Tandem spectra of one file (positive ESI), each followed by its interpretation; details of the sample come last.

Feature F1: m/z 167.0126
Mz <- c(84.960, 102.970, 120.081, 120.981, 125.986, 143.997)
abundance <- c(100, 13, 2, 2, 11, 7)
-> Likely inorganic or metal-containing ion. Retention 355 s.

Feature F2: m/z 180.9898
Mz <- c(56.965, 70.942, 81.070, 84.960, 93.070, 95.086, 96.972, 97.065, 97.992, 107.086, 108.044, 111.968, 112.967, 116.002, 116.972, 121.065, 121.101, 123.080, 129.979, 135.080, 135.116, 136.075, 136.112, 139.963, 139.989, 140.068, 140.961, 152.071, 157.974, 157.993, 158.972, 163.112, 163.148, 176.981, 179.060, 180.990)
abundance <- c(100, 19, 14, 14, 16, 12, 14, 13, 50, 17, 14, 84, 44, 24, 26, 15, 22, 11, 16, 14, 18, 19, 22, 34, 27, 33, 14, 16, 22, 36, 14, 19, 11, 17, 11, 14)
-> Reads as calcium adduct ion (CaC3H6N2O3Na+). Retention 356 s.

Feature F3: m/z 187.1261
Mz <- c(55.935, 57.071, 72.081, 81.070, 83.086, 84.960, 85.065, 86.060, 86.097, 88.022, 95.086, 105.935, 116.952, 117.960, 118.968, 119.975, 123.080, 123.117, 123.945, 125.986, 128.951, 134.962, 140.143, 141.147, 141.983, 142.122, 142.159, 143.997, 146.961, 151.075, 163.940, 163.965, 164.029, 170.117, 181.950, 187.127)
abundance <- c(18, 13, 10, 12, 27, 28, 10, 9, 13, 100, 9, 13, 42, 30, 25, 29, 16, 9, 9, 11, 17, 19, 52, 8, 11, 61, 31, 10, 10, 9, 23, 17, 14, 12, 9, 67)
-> Likely inorganic or metal-containing ion. A better scan would help confirm this. Retention 356 s.

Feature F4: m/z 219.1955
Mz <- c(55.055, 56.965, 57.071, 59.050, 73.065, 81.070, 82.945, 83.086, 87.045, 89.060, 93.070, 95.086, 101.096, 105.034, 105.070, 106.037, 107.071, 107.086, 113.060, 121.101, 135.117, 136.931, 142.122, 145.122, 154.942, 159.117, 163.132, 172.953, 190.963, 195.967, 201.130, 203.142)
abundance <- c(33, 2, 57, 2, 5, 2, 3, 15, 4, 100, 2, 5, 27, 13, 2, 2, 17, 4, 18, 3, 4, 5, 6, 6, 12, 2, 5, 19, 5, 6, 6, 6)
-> Tentatively 1-[2-(2-butoxyethoxy)ethoxy]butane, CCCCOCCOCCOCCCC (C12H26O3, [M+H]+). Retention 357 s.
Possible structures for C12H26O3 [M+H]+ (probability): 1-[2-(2-butoxyethoxy)ethoxy]butane, CCCCOCCOCCOCCCC: 0.69; not listed: 0.31

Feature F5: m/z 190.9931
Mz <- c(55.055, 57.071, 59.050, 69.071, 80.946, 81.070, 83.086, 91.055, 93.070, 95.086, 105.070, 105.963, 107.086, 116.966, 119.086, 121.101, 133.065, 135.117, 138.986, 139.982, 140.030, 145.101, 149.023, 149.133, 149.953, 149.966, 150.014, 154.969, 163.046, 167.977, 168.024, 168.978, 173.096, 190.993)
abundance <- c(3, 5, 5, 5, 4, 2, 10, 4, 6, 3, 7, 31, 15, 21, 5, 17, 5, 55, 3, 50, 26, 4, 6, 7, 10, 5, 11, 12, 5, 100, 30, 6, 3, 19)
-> Likely inorganic or metal-containing ion. A better scan would help confirm this. Retention 358 s.

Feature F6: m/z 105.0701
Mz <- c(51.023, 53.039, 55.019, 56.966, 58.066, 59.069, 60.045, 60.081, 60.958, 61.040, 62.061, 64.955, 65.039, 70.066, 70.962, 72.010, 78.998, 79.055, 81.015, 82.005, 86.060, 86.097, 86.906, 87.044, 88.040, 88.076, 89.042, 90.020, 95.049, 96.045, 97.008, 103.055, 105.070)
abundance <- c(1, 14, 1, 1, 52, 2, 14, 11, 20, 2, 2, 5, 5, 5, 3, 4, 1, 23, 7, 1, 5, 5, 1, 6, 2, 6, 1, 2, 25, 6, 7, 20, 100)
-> Fragments with one fitting formula: 103.055 C8H7+, 79.055 C6H7+, 65.039 C5H5+, 53.039 C4H5+. No confident formula. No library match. Retention 358 s.

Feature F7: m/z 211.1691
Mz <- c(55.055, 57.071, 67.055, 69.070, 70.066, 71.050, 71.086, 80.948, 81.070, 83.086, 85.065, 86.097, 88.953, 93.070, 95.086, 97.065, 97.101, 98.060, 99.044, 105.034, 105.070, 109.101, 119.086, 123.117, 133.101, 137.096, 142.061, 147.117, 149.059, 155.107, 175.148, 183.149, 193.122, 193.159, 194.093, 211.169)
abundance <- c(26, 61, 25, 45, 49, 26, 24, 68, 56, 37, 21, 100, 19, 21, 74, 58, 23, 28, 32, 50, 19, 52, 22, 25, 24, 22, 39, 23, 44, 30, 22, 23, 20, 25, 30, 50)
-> Neutral losses: H2O to 193.159, 2 H2O to 175.148, C4H8 to 155.107. Fragments with one fitting formula: 109.101 C8H13+, 99.044 C5H7O2+, 97.065 C6H9O+, 95.086 C7H11+, 83.086 C6H11+, 81.070 C6H9+, 69.070 C5H9+, 57.071 C4H9+. No confident formula. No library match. Retention 358 s.

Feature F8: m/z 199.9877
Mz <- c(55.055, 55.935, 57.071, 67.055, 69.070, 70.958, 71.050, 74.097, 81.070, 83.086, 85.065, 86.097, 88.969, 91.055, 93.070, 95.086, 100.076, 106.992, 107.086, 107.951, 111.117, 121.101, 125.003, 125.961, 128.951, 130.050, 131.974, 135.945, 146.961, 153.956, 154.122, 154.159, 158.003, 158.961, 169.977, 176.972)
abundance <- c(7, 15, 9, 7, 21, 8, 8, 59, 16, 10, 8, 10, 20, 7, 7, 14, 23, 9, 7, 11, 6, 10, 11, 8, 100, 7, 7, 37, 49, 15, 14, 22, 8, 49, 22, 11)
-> Reads as iron adduct ion (FeC5H8N2O3+). Retention 359 s.

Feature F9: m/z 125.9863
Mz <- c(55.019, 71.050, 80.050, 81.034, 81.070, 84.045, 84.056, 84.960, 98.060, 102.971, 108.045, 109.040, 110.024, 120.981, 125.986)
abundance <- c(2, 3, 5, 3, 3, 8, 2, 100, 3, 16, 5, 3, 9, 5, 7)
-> Reads as calcium adduct ion (CaC3H4NO2+). Retention 359 s.

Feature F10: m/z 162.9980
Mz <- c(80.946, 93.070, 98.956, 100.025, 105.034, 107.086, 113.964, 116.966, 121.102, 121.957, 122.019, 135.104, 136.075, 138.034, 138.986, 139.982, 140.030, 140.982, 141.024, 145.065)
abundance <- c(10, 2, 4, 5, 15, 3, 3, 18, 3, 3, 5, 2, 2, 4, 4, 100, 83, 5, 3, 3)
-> Likely inorganic or metal-containing ion. A better scan would help confirm this. Retention 361 s.

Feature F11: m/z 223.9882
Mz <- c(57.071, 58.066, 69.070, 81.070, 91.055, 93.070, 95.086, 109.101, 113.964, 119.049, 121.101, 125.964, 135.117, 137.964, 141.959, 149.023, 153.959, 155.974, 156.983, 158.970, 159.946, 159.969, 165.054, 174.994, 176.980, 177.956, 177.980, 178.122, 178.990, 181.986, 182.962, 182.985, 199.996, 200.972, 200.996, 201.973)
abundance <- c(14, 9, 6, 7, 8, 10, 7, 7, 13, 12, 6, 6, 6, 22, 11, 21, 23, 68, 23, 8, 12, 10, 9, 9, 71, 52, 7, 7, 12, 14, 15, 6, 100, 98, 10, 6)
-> Likely inorganic or metal-containing ion. Retention 362 s.

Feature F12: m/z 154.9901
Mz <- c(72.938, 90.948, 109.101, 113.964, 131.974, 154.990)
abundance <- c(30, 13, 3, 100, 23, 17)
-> Likely inorganic or metal-containing ion. Retention 362 s.

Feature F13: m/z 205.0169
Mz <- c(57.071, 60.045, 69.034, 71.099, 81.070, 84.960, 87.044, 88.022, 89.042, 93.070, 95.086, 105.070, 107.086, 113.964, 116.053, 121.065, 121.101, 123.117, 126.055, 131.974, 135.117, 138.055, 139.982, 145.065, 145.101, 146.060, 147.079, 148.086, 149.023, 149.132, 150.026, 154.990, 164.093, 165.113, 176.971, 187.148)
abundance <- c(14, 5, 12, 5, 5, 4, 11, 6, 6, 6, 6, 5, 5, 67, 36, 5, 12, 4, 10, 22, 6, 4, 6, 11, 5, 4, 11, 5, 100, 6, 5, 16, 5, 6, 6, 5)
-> Fragments with one fitting formula: 87.044 C4H7O2+, 81.070 C6H9+, 69.034 C4H5O+. No confident formula. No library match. Retention 363 s.

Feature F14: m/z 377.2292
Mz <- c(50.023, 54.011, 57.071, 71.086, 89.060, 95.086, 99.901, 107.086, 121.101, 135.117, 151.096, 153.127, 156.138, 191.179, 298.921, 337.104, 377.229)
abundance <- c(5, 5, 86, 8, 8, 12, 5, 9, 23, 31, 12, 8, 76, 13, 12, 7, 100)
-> Ion formula probably C20H34NaO5+. This ion alone may not settle the call. Retention 363 s.

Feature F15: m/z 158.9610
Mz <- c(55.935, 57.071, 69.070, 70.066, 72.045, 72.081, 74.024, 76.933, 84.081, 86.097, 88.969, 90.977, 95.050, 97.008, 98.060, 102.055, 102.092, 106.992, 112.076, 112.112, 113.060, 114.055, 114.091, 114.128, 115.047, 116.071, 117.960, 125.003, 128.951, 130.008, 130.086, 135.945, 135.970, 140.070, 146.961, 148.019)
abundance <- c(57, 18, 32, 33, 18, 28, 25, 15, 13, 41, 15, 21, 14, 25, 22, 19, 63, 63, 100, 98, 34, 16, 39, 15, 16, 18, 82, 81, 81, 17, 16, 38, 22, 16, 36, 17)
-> Reads as iron adduct ion (FeC3H5NO3+). A better scan would help confirm this. Retention 364 s.

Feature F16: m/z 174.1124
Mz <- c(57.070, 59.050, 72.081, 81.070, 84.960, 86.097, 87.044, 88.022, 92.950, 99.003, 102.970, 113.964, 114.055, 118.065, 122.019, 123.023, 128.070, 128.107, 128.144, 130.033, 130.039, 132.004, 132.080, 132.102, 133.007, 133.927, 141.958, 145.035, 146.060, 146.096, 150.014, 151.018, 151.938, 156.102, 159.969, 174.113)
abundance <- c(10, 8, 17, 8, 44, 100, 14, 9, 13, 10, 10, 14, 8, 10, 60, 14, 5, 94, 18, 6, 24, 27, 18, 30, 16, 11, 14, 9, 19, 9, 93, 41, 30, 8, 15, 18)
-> Neutral losses: C2H2O to 132.102, CH2O2 to 128.107. Ion C8H16NO3+, likely [M+H]+ of C8H15NO3; structure open. Retention 364 s.

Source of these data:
Acquired on: Q Exactive
Method: C18 positive ESI Q Exactive Plus
Run type: standard
Data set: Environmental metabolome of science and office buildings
